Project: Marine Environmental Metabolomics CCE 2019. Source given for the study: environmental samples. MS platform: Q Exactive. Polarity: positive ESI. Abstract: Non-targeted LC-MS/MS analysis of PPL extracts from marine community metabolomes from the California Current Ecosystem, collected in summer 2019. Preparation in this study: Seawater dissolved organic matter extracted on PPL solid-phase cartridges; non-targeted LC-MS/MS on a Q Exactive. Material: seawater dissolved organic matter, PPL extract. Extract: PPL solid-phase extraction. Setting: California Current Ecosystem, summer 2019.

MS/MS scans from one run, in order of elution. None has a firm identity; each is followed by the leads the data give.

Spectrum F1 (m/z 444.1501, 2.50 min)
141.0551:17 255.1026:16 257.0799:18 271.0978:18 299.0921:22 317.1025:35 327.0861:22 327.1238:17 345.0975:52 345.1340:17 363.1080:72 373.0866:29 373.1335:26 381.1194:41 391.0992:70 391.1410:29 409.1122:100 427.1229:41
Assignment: Likely formula C19H22O11 ([M+NH4]+, ion C19H26NO11+). Confidence 0.98.
Peak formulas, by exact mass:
141.0551 C7H9O3+
255.1026 C16H15O3+
271.0978 C16H15O4+
299.0921 C17H15O5+
317.1025 C17H17O6+
327.0861 C18H15O6+
345.0975 C18H17O7+ (CH9NO4 lost)
363.1080 C18H19O8+ (CH7NO3 lost)
381.1194 C18H21O9+ (CH5NO2 lost)

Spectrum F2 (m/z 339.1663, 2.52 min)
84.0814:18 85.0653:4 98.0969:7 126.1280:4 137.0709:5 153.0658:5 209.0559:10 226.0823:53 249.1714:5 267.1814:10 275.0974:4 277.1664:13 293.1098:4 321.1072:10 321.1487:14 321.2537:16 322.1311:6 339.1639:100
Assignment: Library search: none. No formula scored well. Fragments with one fitting formula: 153.0658 C7H9N2O2+, 137.0709 C7H9N2O+, 126.1280 C8H16N+, 98.0969 C6H12N+, 85.0653 C5H9O+, 84.0814 C5H10N+. Often a marker: 84.0814 (lysine or pipecolate immonium); isomers are possible.

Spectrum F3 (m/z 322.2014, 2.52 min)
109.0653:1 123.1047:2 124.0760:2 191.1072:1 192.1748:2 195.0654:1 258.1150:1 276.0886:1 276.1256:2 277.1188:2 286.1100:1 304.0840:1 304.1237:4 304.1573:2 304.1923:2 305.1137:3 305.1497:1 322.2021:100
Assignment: Ion formula probably C18H28NO4+.

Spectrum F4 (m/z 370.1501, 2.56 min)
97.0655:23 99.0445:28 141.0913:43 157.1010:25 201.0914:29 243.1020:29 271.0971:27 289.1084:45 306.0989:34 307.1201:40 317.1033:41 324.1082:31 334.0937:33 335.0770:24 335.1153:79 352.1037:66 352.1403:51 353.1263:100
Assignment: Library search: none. No formula scored well. Neutral losses: H2O to 352.1403, C2H6O to 324.1082. Fragments with one fitting formula: 141.0913 C8H13O2+, 99.0445 C5H7O2+.

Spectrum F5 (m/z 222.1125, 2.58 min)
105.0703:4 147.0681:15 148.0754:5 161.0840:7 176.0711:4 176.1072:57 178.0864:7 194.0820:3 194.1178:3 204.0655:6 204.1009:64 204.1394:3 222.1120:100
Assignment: Likely formula C12H15NO3 ([M+H]+, ion C12H16NO3+). Confidence 0.90.
Peak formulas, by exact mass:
105.0703 C8H9+
147.0681 C9H9NO+•
148.0754 C9H10NO+ (C3H6O2 lost)
161.0840 C10H11NO+•
176.0711 C10H10NO2+ (C2H6O lost)
176.1072 C11H14NO+ (CH2O2 lost)
178.0864 C10H12NO2+ (C2H4O lost)
194.0820 C10H12NO3+ (C2H4 lost)
194.1178 C11H16NO2+ (CO lost)
222.1120 C12H16NO3+ precursor

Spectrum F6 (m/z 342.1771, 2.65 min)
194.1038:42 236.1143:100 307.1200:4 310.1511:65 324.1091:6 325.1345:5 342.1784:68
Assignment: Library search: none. No formula scored well. Neutral losses: CH4O to 310.1511.

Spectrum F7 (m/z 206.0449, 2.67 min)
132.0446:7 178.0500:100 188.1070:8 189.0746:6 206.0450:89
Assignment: [M+H]+ of C10H7NO4; best candidate, uncertain: xanthurenic acid, O=C(O)c1cc(O)c2cccc(O)c2n1. Class: Quinolines and derivatives. Confidence 0.58.
Peak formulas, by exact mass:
132.0446 C8H6NO+ (C2H2O3 lost)
178.0500 C9H8NO3+ (CO lost)
206.0450 C10H8NO4+ precursor
Possible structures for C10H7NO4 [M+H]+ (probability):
xanthurenic acid, O=C(O)c1cc(O)c2cccc(O)c2n1 (0.58)
6-hydroxykynurenic acid, O=C(O)c1cc(=O)c2cc(O)ccc2[nH]1 (0.05)
other (0.37)

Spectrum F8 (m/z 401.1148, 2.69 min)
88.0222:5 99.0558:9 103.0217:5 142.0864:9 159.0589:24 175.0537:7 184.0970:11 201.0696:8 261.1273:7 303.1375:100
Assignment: [M+H]+ of C13H25N2O8PS; best candidate, uncertain: S-acetylphosphopantotheine, CC(=O)SCCNC(=O)CCNC(=O)C(O)C(C)(C)COP(=O)(O)O. Class: Carboxylic acids and derivatives. Confidence 0.70.
Peak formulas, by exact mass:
88.0222 C3H6NS+
99.0558 C4H7N2O+
103.0217 C4H7OS+
142.0864 C7H12NO2+
159.0589 C6H11N2OS+
175.0537 C6H11N2O2S+
184.0970 C9H14NO3+
201.0696 C8H13N2O2S+
261.1273 C11H21N2O3S+
303.1375 C13H23N2O4S+ (H3PO4 lost)
Possible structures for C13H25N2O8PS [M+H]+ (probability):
S-acetylphosphopantotheine, CC(=O)SCCNC(=O)CCNC(=O)C(O)C(C)(C)COP(=O)(O)O (0.70)
other (0.30)

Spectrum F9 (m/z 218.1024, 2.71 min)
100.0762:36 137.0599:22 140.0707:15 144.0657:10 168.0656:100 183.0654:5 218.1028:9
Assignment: Likely formula C9H15NO5 ([M+H]+, ion C9H16NO5+). Confidence 0.86.
Peak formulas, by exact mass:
100.0762 C5H10NO+
137.0599 C8H9O2+ (CH7NO3 lost)
140.0707 C7H10NO2+ (C2H6O3 lost)
144.0657 C6H10NO3+ (C3H6O2 lost)
168.0656 C8H10NO3+ (CH6O2 lost)
183.0654 C9H11O4+ (H2O + NH3 lost)
218.1028 C9H16NO5+ precursor

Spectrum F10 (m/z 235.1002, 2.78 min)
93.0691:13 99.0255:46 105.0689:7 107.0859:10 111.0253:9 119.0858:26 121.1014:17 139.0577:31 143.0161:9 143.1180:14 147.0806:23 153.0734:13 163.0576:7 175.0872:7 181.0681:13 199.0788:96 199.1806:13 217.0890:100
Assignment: Likely formula C10H18O4S ([M+H]+, ion C10H19O4S+). Confidence 0.84.
Peak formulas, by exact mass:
93.0691 C7H9+
107.0859 C8H11+
119.0858 C9H11+
139.0577 C8H11S+ (C2H8O4 lost)
147.0806 C10H11O+ (H8O3S lost)
153.0734 C9H13S+ (CH6O4 lost)
163.0576 C10H11S+ (H8O4 lost)
181.0681 C10H13OS+ (3 H2O lost)
199.0788 C10H15O2S+ (2 H2O lost)
217.0890 C10H17O3S+ (H2O lost)

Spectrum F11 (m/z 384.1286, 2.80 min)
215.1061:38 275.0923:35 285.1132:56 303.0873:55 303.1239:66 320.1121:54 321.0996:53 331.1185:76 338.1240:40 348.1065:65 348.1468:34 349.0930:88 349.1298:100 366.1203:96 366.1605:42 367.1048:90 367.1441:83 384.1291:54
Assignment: Ion formula probably C17H22NO9+.

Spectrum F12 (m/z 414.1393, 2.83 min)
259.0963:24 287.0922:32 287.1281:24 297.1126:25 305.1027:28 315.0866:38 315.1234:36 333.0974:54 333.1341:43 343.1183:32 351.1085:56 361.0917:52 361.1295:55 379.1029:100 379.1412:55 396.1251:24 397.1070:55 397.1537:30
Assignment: Likely formula C18H20O10 ([M+NH4]+, ion C18H24NO10+). Confidence 0.90.
Peak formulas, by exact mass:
259.0963 C15H15O4+
287.0922 C16H15O5+
287.1281 C17H19O4+
305.1027 C16H17O6+
315.0866 C17H15O6+ (CH9NO4 lost)
333.0974 C17H17O7+ (CH7NO3 lost)
351.1085 C17H19O8+ (CH5NO2 lost)
361.0917 C18H17O8+ (2 H2O + NH3 lost)
379.1029 C18H19O9+ (H2O + NH3 lost)

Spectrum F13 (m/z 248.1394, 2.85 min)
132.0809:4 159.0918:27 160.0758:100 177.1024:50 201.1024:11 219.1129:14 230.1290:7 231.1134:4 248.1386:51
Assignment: [M+H]+ of C13H17N3O2; best candidate, uncertain: 3-amino-N-[2-(5-hydroxy-1H-indol-3-yl)ethyl]propanamide, NCCC(=O)NCCc1c[nH]c2ccc(O)cc12. Class: Indoles and derivatives. Confidence 0.69.
Peak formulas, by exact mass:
132.0809 C9H10N+
159.0918 C10H11N2+ (C3H7NO2 lost)
160.0758 C10H10NO+ (C3H8N2O lost)
177.1024 C10H13N2O+ (C3H5NO lost)
201.1024 C12H13N2O+ (CH5NO lost)
219.1129 C12H15N2O2+ (CH3N lost)
230.1290 C13H16N3O+ (H2O lost)
231.1134 C13H15N2O2+ (NH3 lost)
248.1386 C13H18N3O2+ precursor
Possible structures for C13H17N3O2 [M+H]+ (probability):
3-amino-N-[2-(5-hydroxy-1H-indol-3-yl)ethyl]propanamide, NCCC(=O)NCCc1c[nH]c2ccc(O)cc12 (0.69)
other (0.31)

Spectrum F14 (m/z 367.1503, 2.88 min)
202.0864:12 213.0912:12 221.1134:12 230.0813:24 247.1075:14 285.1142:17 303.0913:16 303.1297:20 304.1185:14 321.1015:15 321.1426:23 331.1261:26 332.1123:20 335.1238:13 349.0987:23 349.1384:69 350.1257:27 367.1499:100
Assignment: Likely formula C17H22N2O7 ([M+H]+, ion C17H23N2O7+).

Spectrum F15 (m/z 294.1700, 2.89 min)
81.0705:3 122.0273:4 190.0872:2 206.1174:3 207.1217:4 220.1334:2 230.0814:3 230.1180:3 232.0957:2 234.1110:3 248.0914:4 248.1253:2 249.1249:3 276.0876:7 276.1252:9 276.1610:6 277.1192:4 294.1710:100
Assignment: Ion formula probably C16H24NO4+.

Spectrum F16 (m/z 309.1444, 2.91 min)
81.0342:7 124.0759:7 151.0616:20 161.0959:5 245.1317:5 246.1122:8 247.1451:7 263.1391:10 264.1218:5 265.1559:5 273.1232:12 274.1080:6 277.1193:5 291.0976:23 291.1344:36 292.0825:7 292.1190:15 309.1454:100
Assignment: Ion formula probably C15H21N2O5+. A better scan would help confirm this. Confidence 0.87.
Peak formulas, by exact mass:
81.0342 C5H5O+
124.0759 C7H10NO+
161.0959 C11H13O+
246.1122 C14H16NO3+ (CH5NO2 lost)
247.1451 C14H19N2O2+ (CH2O3 lost)
263.1391 C14H19N2O3+ (CH2O2 lost)
265.1559 C14H21N2O3+ (CO2 lost)
273.1232 C15H17N2O3+ (2 H2O lost)
274.1080 C15H16NO4+ (H2O + NH3 lost)
277.1193 C14H17N2O4+ (CH4O lost)
291.1344 C15H19N2O4+ (H2O lost)
292.1190 C15H18NO5+ (NH3 lost)
309.1454 C15H21N2O5+ precursor

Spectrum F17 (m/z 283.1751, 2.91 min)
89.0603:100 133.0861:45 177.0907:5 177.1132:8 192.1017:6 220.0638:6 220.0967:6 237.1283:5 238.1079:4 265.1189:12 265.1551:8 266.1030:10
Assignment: Likely formula C12H26O7 ([M+H]+, ion C12H27O7+). A better scan would help confirm this. Confidence 0.89.
Peak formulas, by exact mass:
89.0603 C4H9O2+
177.1132 C8H17O4+
Possible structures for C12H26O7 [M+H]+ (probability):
Hexaethylene glycol, OCCOCCOCCOCCOCCOCCO (0.11)
other (0.89)

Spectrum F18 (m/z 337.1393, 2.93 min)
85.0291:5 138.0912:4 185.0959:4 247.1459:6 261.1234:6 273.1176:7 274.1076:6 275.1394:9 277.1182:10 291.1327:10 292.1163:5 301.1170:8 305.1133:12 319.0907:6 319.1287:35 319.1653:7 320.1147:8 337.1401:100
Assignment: Ion formula probably C16H21N2O6+. Confidence 0.90.
Peak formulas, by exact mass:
85.0291 C4H5O2+
138.0912 C8H12NO+
185.0959 C13H13O+
261.1234 C14H17N2O3+ (C2H4O3 lost)
274.1076 C15H16NO4+ (CH5NO2 lost)
275.1394 C15H19N2O3+ (CH2O3 lost)
277.1182 C14H17N2O4+ (C2H4O2 lost)
305.1133 C15H17N2O5+ (CH4O lost)
319.1287 C16H19N2O5+ (H2O lost)
337.1401 C16H21N2O6+ precursor

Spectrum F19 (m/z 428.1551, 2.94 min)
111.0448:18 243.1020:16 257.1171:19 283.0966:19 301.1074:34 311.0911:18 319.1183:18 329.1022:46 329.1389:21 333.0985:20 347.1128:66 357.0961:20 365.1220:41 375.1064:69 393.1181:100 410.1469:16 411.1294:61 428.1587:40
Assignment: Likely formula C19H22O10 ([M+NH4]+, ion C19H26NO10+). Confidence 0.88.
Peak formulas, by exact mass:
111.0448 C6H7O2+
243.1020 C15H15O3+
257.1171 C16H17O3+
283.0966 C17H15O4+
301.1074 C17H17O5+
311.0911 C18H15O5+
319.1183 C17H19O6+
329.1022 C18H17O6+ (CH9NO4 lost)
333.0985 C17H17O7+ (C2H9NO3 lost)
347.1128 C18H19O7+ (CH7NO3 lost)
393.1181 C19H21O9+ (H2O + NH3 lost)
411.1294 C19H23O10+ (NH3 lost)
428.1587 C19H26NO10+ precursor

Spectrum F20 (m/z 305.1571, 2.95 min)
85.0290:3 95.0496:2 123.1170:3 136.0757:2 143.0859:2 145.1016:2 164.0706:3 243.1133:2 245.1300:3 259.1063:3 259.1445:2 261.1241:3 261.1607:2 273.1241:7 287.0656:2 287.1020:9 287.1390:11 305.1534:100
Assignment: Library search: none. No formula scored well. Fragments with one fitting formula: 143.0859 C11H11+, 136.0757 C8H10NO+, 123.1170 C9H15+, 95.0496 C6H7O+, 85.0290 C4H5O2+. Often a marker: 136.0757 (tyrosine immonium); isomers are possible.

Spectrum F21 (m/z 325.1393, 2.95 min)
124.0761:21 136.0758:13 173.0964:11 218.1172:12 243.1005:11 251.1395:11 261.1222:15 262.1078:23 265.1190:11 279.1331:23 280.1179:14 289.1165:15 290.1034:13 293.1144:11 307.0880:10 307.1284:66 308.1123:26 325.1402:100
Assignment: Ion formula C15H21N2O6+; adduct and structure open. Confidence 0.99.
Peak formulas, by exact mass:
124.0761 C7H10NO+
136.0758 C8H10NO+
173.0964 C12H13O+
218.1172 C13H16NO2+
251.1395 C13H19N2O3+ (C2H2O3 lost)
262.1078 C14H16NO4+ (CH5NO2 lost)
265.1190 C13H17N2O4+ (C2H4O2 lost)
280.1179 C14H18NO5+ (CH3NO lost)
290.1034 C15H16NO5+ (H2O + NH3 lost)
293.1144 C14H17N2O5+ (CH4O lost)
325.1402 C15H21N2O6+ precursor

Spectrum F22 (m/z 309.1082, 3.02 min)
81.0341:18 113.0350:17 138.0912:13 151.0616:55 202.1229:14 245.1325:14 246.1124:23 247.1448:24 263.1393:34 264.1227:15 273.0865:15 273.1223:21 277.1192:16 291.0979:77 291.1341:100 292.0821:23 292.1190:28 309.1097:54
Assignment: Ion formula probably C14H17N2O6+.

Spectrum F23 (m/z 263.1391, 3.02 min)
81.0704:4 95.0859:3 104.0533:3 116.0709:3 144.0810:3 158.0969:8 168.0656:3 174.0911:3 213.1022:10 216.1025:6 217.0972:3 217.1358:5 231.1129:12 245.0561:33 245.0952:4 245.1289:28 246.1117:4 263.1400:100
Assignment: Ion formula C14H19N2O3+; adduct and structure open. Confidence 0.99.
Peak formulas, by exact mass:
81.0704 C6H9+
95.0859 C7H11+
116.0709 C5H10NO2+
144.0810 C10H10N+
158.0969 C11H12N+
168.0656 C8H10NO3+ (C6H9N lost)
174.0911 C11H12NO+ (C3H7NO2 lost)
213.1022 C13H13N2O+ (CH6O2 lost)
216.1025 C13H14NO2+ (CH5NO lost)
217.0972 C12H13N2O2+ (C2H6O lost)
231.1129 C13H15N2O2+ (CH4O lost)
245.1289 C14H17N2O2+ (H2O lost)
263.1400 C14H19N2O3+ precursor

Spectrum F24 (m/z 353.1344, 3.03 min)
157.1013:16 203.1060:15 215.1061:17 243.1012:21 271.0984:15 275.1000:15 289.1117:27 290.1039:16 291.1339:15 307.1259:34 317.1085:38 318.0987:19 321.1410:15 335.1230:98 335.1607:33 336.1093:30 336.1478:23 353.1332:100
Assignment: Ion formula probably C16H21N2O7+.

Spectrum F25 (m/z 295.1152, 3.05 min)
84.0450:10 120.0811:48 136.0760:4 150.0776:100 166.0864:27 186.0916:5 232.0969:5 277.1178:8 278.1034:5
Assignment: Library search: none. Ranked ion formulas (unconfirmed): C11H15N6O4+ (score 0.34, explains 70%). Fragments with one fitting formula: 150.0776 C6H8N5+, 120.0811 C8H10N+, 84.0450 C4H6NO+. Often a marker: 120.0811 (phenylalanine immonium); isomers are possible.
